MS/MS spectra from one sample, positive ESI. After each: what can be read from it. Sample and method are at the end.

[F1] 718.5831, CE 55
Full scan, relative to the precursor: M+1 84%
55.0550,176 [C4H7+] 57.0707,129 [C4H9+] 60.0452,468 [C2H6NO+] 67.0550,318 [C5H7+] 69.0706,393 [C5H9+] 70.0659,335 [C4H8N+] 81.0705,369 [C6H9+] 83.0862,348 [C6H11+] 95.0862,593 [C7H11+] 97.1016,197 [C7H13+] 109.1018,183 [C8H13+] 121.0650,176 [C8H9O+] 123.1170,118 [C9H15+] 178.0781,707 [C14H10+•] 179.0858,999 [C14H11+] 240.2690,219 [C16H34N+] 252.2687,667 [C17H34N+] 270.2792,641
Interpretation: Tentatively the lipid HexCer 34:0;O3 (C40H79NO9, [M+H]+). (p = 0.66). It comes off at 10.4 min.

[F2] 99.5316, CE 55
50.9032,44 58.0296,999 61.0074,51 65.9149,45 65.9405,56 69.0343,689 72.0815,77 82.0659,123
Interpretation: No annotation. The spectrum may be mixed. It comes off at 10.4 min.

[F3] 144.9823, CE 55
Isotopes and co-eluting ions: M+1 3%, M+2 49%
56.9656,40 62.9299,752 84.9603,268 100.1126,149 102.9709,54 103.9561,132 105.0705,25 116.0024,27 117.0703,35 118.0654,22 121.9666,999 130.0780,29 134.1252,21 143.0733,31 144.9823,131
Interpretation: Likely inorganic or metal-containing ion. (p = 0.80). It comes off at 10.4 min.

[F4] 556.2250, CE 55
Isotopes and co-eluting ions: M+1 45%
55.0550,55 [C4H7+] 60.0452,57 [C2H6NO+] 67.0550,52 [C5H7+] 69.0706,61 [C5H9+] 70.0659,44 [C4H8N+] 81.0706,45 [C6H9+] 83.0862,44 [C6H11+] 95.0861,82 [C7H11+] 130.0654,999 [C9H8N+] 131.0686,50 178.0779,355 [C14H10+•] 179.0859,442 [C14H11+] 180.0890,96 240.2682,41 241.0531,32 252.2683,69 270.2790,69 304.8705,81
Interpretation: Tentative composition C35H30N3O4+. (p = 0.50). It comes off at 10.4 min.

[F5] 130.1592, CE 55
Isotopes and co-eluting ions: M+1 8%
57.0706,70 [C4H9+ (C4H11N lost)] 71.9301,55 78.9976,46 80.9320,50 84.0814,41 88.0762,45 88.1127,999 [C5H14N+ (C3H6 lost)] 88.9530,48 91.0548,76 95.0496,86 97.0083,292 103.0547,430 105.0449,39 107.9509,52 120.0239,77 120.0328,51 128.0497,74 130.1594,622 [C8H20N+ (precursor)]
Interpretation: Tentative composition C8H20N+. Class: Organonitrogen compounds. (p = 0.77). It comes off at 10.5 min.

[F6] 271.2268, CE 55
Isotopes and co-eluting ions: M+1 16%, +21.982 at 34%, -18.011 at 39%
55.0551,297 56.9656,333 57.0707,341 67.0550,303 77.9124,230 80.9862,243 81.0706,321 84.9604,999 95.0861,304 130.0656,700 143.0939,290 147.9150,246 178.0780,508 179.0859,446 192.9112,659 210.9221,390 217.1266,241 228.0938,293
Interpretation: Tentative composition C16H31O3+. The call may need more than this one scan. Much of the strong signal is not assigned to this ion. It comes off at 10.5 min.

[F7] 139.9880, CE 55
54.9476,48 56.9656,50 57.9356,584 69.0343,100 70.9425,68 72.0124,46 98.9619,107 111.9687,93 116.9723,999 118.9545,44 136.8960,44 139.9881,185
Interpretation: Likely inorganic or metal-containing ion. (p = 0.80). It comes off at 10.5 min.

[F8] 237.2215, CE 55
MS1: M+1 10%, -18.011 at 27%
55.0551,572 [C4H7+ (C12H22O lost)] 56.9656,363 57.0708,437 [C4H9+ (C12H20O lost)] 67.0550,549 [C5H7+ (C11H22O lost)] 69.0706,657 [C5H9+ (C11H20O lost)] 79.0549,302 [C6H7+ (C10H22O lost)] 81.0704,607 [C6H9+ (C10H20O lost)] 83.0863,564 [C6H11+ (C10H18O lost)] 93.0704,497 [C7H9+ (C9H20O lost)] 95.0861,554 [C7H11+ (C9H18O lost)] 107.0859,357 [C8H11+ (C8H18O lost)] 121.1015,260 [C9H13+ (C7H16O lost)] 165.0699,368 166.0734,396 178.0776,840 179.0856,780 180.0890,181 193.0844,999
Interpretation: Composition C16H29O+; not identified further. (p = 0.93). It comes off at 10.5 min.

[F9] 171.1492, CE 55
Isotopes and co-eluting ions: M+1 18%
55.0551,304 [C4H7+ (C5H12N2O lost)] 56.9657,70 57.0344,78 [C3H5O+ (C6H14N2 lost)] 69.0707,87 [C5H9+ (C4H10N2O lost)] 72.0452,999 [C3H6NO+ (C6H13N lost)] 80.9321,167 83.0862,290 [C6H11+ (C3H8N2O lost)] 84.9604,260 89.0716,411 [C3H9N2O+ (C6H10 lost)] 92.0501,301 [C6H6N+ (C3H13NO lost)] 93.0579,435 [C6H7N+•] 120.0331,73 121.9584,142 130.9585,73 148.9693,123 148.9775,123 156.0938,98 171.1493,207 [C9H19N2O+ (precursor)]
Interpretation: Likely formula C9H18N2O ([M+H]+, ion C9H19N2O+). (p = 0.90). It comes off at 10.5 min.
Structure candidates for C9H18N2O [M+H]+, most likely first: 3-Cyclohexyl-1,1-dimethylurea, CN(C)C(=O)NC1CCCCC1, p=32% | not listed, p=68%

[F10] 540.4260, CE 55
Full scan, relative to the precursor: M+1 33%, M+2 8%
57.0707,133 [C4H9+] 62.0608,44 [C2H8NO+] 67.0550,77 [C5H7+] 69.0707,38 71.0863,79 [C5H11+] 79.0549,35 81.0705,434 [C6H9+] 84.0814,283 [C5H10N+] 85.1018,42 [C6H13+] 95.0861,128 [C7H11+] 102.0918,808 [C5H12NO+] 123.1171,256 [C9H15+] 128.1073,59 [C7H14NO+] 178.0779,52 179.0860,72 [C14H11+] 283.2633,999 284.2671,74 340.3215,99 [C21H42NO2+]
Interpretation: Likely formula C31H57NO6 ([M+H]+, ion C31H58NO6+). (p = 0.80). It comes off at 10.5 min.
Structure candidates for C31H57NO6 [M+H]+, most likely first: CCCCCCCCCCCCCCCC(=O)OCCN1C(C)(C)CC(OC(=O)CCC(=O)O)CC1(C)C (in silico), p=18% | not listed, p=82%

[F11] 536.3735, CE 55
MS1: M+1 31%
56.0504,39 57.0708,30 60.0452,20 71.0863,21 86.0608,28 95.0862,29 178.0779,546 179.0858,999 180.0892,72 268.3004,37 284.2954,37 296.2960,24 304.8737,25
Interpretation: Ranked ion formulas (unconfirmed): C34H50NO4+ (score 0.86, explains 64%). It comes off at 10.6 min.

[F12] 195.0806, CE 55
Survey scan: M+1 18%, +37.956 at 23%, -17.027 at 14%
56.9656,75 107.0497,46 [C7H7O+ (C7H4 lost)] 109.9591,60 135.0443,181 136.0474,36 151.0629,68 152.0622,219 [C12H8+•] 165.0701,298 [C13H9+ (CH2O lost)] 166.0788,39 167.0857,999 [C13H11+ (CO lost)] 168.0891,72 176.0624,104 [C14H8+•] 177.0701,254 [C14H9+ (H2O lost)] 179.0857,71 179.0943,35 180.0573,43 181.0888,66 195.0808,334 [C14H11O+ (precursor)]
Interpretation: Likely formula C14H10O ([M+H]+, ion C14H11O+). (p = 0.74). It comes off at 10.6 min.
Structure candidates for C14H10O [M+H]+, most likely first: 9-phenanthrol, Oc1cc2ccccc2c2ccccc12, p=6% | 9,10-epoxy-9,10-dihydrophenanthrene, c1ccc2c(c1)-c1ccccc1C1OC21, p=4% | 1-Hydroxyphenanthrene, Oc1cccc2c1ccc1ccccc12, p=3% | not listed, p=87%

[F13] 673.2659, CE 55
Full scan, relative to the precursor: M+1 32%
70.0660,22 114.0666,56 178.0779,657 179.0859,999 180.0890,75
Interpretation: Ranked ion formulas (unconfirmed): C29H35F2N10O7+ (score 0.86, explains 95%). The first would be C29H34F2N10O7 as [M+H]+. Assuming C29H35F2N10O7+: assigned ions: 178.0779 C9H9FN3+, 114.0666 C4H8N3O+. It comes off at 10.6 min.

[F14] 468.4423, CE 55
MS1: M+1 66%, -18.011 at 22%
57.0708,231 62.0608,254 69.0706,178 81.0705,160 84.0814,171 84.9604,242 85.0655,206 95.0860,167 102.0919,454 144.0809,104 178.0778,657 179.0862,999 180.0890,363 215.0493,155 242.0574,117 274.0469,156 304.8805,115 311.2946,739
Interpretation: Likely formula C29H57NO3 ([M+H]+, ion C29H58NO3+). It comes off at 10.6 min.

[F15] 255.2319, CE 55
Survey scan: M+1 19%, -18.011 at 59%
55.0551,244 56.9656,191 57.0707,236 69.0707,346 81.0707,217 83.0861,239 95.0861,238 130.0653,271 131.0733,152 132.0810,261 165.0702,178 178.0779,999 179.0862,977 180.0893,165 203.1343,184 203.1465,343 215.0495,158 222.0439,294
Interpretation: Composition C16H31O2+; not identified further. Much of the strong signal is not assigned to this ion. It comes off at 10.6 min.

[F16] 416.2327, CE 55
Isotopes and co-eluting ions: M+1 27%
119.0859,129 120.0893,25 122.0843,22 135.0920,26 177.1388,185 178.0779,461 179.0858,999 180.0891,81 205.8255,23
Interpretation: By mass alone: 119.0859 C9H11+. It comes off at 10.6 min.

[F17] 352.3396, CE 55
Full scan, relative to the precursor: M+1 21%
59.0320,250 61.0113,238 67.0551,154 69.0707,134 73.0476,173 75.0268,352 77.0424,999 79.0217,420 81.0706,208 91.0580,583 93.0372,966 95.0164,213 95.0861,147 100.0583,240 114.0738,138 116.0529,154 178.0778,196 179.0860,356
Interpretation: By mass alone: 95.0861 C7H11+, 81.0706 C6H9+, 69.0707 C5H9+. It comes off at 10.6 min.

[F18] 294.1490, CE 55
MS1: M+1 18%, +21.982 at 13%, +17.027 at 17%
56.9657,59 67.0551,63 [C5H7+] 70.0660,75 [C4H8N+] 81.0707,69 [C6H9+] 91.0547,58 [C7H7+] 95.0861,51 [C7H11+ (C12H9NO2 lost)] 105.0704,166 [C8H9+ (C11H11NO2 lost)] 116.0710,143 [C5H10NO2+ (C14H10 lost)] 133.0654,58 [C9H9O+ (C10H11NO lost)] 134.0729,66 165.0702,136 [C13H9+ (C6H11NO2 lost)] 178.0778,560 [C14H10+•] 179.0859,999 [C14H11+ (C5H9NO2 lost)] 180.0894,74 181.0653,65 [C13H9O+ (C6H11NO lost)] 185.0710,74 203.1941,234 238.1339,83
Interpretation: Likely formula C19H19NO2 ([M+H]+, ion C19H20NO2+). (p = 0.74). It comes off at 10.6 min.
Structure candidates for C19H19NO2 [M+H]+, most likely first: 9H-fluoren-9-ylmethyl pyrrolidine-2-carboxylate, O=C(OCC1c2ccccc2-c2ccccc21)C1CCCN1, p=37% | not listed, p=63%

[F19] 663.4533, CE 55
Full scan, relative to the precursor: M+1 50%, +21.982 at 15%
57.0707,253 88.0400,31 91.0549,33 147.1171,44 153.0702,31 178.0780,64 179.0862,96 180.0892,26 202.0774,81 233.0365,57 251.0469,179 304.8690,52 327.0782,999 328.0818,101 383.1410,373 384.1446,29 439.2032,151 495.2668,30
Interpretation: Likely formula C42H63O4P ([M+H]+, ion C42H64O4P+). It comes off at 10.6 min.

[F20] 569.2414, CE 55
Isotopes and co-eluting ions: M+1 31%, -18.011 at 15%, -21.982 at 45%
60.0454,79 [C2H6NO+] 70.9745,81 [NaO3+] 76.9678,73 91.9281,86 98.9759,102 178.0779,708 [C14H10+•] 179.0861,999 [C14H11+] 197.8253,82 203.8206,77 274.9886,99 304.8590,206 304.8808,451 351.2791,86 375.1292,77
Interpretation: Likely formula C35H34N2O4 ([M+Na]+, ion C35H34N2NaO4+). Another ion of the same compound would help confirm this. (p = 0.81). It comes off at 10.6 min.

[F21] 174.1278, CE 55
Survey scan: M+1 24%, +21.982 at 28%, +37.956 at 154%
76.0223,103 82.9288,215 91.0548,104 [C7H7+ (C5H9N lost)] 103.0328,107 117.0575,97 [C8H7N+•] 118.0654,301 [C8H8N+ (C4H8 lost)] 123.9550,273 130.0661,173 [C9H8N+ (C3H8 lost)] 132.0811,700 [C9H10N+ (C3H6 lost)] 132.9028,125 144.0809,318 [C10H10N+ (C2H6 lost)] 145.0885,206 [C10H11N+•] 146.0598,108 150.9658,314 150.9758,130 158.0965,252 [C11H12N+ (CH4 lost)] 159.1043,280 [C11H13N+•] 174.1281,999 [C12H16N+ (precursor)]
Interpretation: Tentatively 2,2,4-Trimethyl-1,2-dihydroquinoline, CC1=CC(C)(C)Nc2ccccc21 (C12H15N, [M+H]+). (p = 0.58). It comes off at 10.6 min.
Structure candidates for C12H15N [M+H]+, most likely first: 2,2,4-Trimethyl-1,2-dihydroquinoline, CC1=CC(C)(C)Nc2ccccc21, p=58% | 2,3-dimethyl-2,3-dihydro-1H-1-benzazepine, CC1C=Cc2ccccc2NC1C, p=3% | not listed, p=39%

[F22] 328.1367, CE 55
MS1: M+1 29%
81.0705,49 [C6H9+] 89.0426,57 [C4H9S+] 95.0497,106 [C6H7O+] 102.0556,104 [C4H8NO2+] 130.0654,691 [C9H8N+ (C10H14O2S lost)] 131.0686,63 144.0810,55 [C10H10N+ (C9H12O2S lost)] 152.0623,130 [C12H8+•] 153.0712,69 [C12H9+ (C7H13NO2S lost)] 156.0812,90 [C11H10N+ (C8H12O2S lost)] 168.0572,54 178.0779,483 [C14H10+•] 179.0858,999 [C14H11+ (C5H11NO2S lost)] 180.0890,63 228.0936,49 233.0367,136 251.0473,61 304.8760,109
Interpretation: Likely formula C19H21NO2S ([M+H]+, ion C19H22NO2S+). (p = 0.81). It comes off at 10.6 min.
Structure candidates for C19H21NO2S [M+H]+, most likely first: 9H-fluoren-9-ylmethyl N-(3-methylsulfanylpropyl)carbamate, CSCCCNC(=O)OCC1c2ccccc2-c2ccccc21 (in silico), p=18% | not listed, p=82%

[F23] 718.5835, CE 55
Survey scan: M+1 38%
55.0551,405 [C4H7+] 60.0453,448 [C2H6NO+] 67.0551,556 [C5H7+] 69.0707,578 [C5H9+] 70.0659,485 [C4H8N+] 79.0550,173 [C6H7+] 81.0706,823 [C6H9+] 83.0862,579 [C6H11+] 95.0861,616 [C7H11+] 97.1017,380 [C7H13+] 109.1017,268 [C8H13+] 178.0780,624 [C14H10+•] 179.0860,848 [C14H11+] 240.2683,440 252.2688,999 [C17H34N+] 270.2794,678 [C17H36NO+] 304.8586,161 304.8798,328
Interpretation: Tentatively the lipid HexCer 34:0;O3 (C40H79NO9, [M+H]+). (p = 0.66). It comes off at 10.6 min.

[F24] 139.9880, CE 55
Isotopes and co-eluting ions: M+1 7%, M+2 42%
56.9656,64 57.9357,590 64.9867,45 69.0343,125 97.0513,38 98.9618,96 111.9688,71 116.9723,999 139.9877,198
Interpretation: Likely inorganic or metal-containing ion. (p = 0.80). It comes off at 10.7 min.

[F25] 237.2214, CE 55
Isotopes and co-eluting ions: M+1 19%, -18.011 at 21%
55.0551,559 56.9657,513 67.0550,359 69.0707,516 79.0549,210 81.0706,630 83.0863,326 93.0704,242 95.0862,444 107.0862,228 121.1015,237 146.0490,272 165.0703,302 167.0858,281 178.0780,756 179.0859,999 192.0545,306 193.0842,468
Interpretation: Composition C16H29O+; not identified further. Much of the strong signal is not assigned to this ion. It comes off at 10.7 min.

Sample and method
Species: Bacteroides thetaiotaomicron
MS platform: Thermo Q-Exactive HF
Sample metadata: treatment: 13C-labelled inulin tracer; strain: ATCC 29148; material: microbial cells; method: Fmoc-derivatization-LC-HRMS; time: 24 h
Study: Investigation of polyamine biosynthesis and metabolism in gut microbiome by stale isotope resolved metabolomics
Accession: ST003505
